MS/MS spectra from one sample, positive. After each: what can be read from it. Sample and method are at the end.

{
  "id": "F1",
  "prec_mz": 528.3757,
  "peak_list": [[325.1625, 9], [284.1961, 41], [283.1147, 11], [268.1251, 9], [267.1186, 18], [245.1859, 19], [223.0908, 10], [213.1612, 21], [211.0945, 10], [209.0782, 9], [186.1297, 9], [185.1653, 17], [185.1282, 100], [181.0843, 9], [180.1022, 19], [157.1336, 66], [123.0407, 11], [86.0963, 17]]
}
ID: Best ion formula, uncertain: C26H50N5O6+. (p = 0.79). Elutes at 4.5 min.
Candidates for C26H49N5O6 [M+H]+, with the chance of each: CC(C)CC(N)C(=O)NC(C(=O)NC(C)C(=O)NC(CC(C)C)C(=O)NC(CC(C)C)C(=O)O)C(C)C: 0.15 | CCC(C)C(N)C(=O)NC(C(=O)NC(C)C(=O)NC(CC(C)C)C(=O)NC(C(=O)O)C(C)CC)C(C)C (in silico): 0.04 | CC(C)CC(N)C(=O)NC(C)C(=O)NC(C(=O)NC(CC(C)C)C(=O)NC(CC(C)C)C(=O)O)C(C)C (in silico): 0.03 | none of these: 0.78
Fragment ions: m/z 86.0963 C5H12N+ | m/z 157.1336 C8H17N2O+ | m/z 180.1022 C10H14NO2+ | m/z 185.1282 C9H17N2O2+ | m/z 185.1653 C10H21N2O+ | m/z 211.0945 C9H13N3O3+• | m/z 245.1859 C12H25N2O3+ | m/z 268.1251 C7H18N5O6+ | m/z 284.1961 C14H26N3O3+

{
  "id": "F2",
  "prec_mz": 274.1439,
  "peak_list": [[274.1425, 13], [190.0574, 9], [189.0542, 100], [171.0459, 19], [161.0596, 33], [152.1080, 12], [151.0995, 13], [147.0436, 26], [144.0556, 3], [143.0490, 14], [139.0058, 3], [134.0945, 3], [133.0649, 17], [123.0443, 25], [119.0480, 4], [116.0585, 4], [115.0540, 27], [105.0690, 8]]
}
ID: Tentatively O=C(C=CC=Cc1ccc(O)c(O)c1)N1CCCCC1 (C16H19NO3, [M+H]+). (p = 0.65). Elutes at 4.8 min.
Candidates for C16H19NO3 [M+H]+, with the chance of each: O=C(C=CC=Cc1ccc(O)c(O)c1)N1CCCCC1: 0.65 | O=C(C=CC=Cc1cccc(O)c1O)N1CCCCC1 (in silico): 0.03 | none of these: 0.32
Fragment ions: m/z 105.0690 C8H9+ (C8H11NO3 lost) | m/z 115.0540 C9H7+ (C7H13NO3 lost) | m/z 133.0649 C9H9O+ (C7H11NO2 lost) | m/z 143.0490 C10H7O+ (C6H13NO2 lost) | m/z 147.0436 C9H7O2+ (C7H13NO lost) | m/z 151.0995 C9H13NO+• | m/z 161.0596 C10H9O2+ (C6H11NO lost) | m/z 189.0542 C11H9O3+ (C5H11N lost) | m/z 274.1425 C16H20NO3+ (precursor)

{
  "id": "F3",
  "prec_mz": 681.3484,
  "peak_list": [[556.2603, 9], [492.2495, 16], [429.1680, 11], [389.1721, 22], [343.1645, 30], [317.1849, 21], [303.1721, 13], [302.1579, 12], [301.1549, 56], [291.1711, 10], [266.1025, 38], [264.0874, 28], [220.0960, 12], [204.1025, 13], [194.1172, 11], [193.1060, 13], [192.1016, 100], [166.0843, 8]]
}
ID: Best ion formula, uncertain: C36H49N4O9+. (p = 0.57). Elutes at 5.0 min.
Fragment ions: m/z 192.1016 C11H14NO2+ | m/z 194.1172 C11H16NO2+ | m/z 204.1025 C12H14NO2+ | m/z 220.0960 C12H14NO3+ | m/z 264.0874 C13H14NO5+ | m/z 266.1025 C13H16NO5+ | m/z 291.1711 C16H23N2O3+ | m/z 301.1549 C17H21N2O3+ | m/z 303.1721 C20H21N3+• | m/z 317.1849 C18H25N2O3+ | m/z 343.1645 C19H23N2O4+ | m/z 389.1721 C20H25N2O6+ | m/z 492.2495 C28H34N3O5+ (C8H15NO4 lost)

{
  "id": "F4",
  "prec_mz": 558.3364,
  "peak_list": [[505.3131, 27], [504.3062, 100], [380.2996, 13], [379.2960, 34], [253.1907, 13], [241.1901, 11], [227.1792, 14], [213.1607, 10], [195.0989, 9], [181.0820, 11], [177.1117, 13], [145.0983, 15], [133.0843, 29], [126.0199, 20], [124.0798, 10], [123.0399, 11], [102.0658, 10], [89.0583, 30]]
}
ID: Small ions: 102.0658 C3H8N3O+. Elutes at 5.5 min.

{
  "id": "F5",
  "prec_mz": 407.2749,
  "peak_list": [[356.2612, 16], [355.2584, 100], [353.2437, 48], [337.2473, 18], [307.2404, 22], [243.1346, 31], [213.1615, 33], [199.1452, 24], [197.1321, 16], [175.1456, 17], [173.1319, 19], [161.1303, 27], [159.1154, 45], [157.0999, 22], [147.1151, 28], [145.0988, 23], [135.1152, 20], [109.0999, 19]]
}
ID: Precursor loses 3 H2O to 353.2437. Small ions: 173.1319 C13H17+. Elutes at 5.6 min.

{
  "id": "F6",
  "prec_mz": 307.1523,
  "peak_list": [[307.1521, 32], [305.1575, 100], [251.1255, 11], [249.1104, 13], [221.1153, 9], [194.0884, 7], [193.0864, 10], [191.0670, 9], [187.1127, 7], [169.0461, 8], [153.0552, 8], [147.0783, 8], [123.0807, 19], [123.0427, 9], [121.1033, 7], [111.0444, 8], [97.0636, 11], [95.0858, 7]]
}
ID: Best ion formula, uncertain: C15H24NaO5+. The call may need more than this one scan. Some main peaks are unassigned, so the spectrum may be mixed. Elutes at 8.8 min.

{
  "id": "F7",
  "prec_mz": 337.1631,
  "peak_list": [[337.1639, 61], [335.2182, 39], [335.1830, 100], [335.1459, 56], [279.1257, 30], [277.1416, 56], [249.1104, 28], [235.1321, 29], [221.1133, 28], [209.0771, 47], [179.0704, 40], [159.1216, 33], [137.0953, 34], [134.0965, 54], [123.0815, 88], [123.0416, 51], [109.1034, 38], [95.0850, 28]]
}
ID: Precursor loses C2H4O2 to 277.1416. Small ions: 134.0965 C9H12N+, 95.0850 C7H11+. Elutes at 9.5 min.

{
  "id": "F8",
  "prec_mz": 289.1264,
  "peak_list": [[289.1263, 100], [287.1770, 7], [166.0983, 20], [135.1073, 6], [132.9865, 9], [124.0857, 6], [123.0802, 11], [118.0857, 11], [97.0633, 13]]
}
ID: Tentatively 8-Methoxymethyl-3-isobutyl-1-methylxanthine, COCc1nc2c(=O)n(C)c(=O)n(CC(C)C)c2[nH]1 (C12H18N4O3, [M+Na]+). (p = 0.66). Elutes at 13.2 min.
Fragment ions: m/z 118.0857 C5H12NO2+ (C7H6N3NaO lost) | m/z 166.0983 C10H14O2+• | m/z 289.1263 C12H18N4NaO3+ (precursor)

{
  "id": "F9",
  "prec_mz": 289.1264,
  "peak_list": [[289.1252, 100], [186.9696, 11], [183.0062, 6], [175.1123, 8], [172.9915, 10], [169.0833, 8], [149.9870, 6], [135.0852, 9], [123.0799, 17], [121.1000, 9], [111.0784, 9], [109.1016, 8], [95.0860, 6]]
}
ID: Tentatively 8-Methoxymethyl-3-isobutyl-1-methylxanthine, COCc1nc2c(=O)n(C)c(=O)n(CC(C)C)c2[nH]1 (C12H18N4O3, [M+Na]+). Elutes at 13.5 min.

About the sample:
Species: Homo sapiens
Instrument: maXis
Extract: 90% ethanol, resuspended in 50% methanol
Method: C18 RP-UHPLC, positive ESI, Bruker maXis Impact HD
Material: feces (swab extract)
Data set: feeding study
Repository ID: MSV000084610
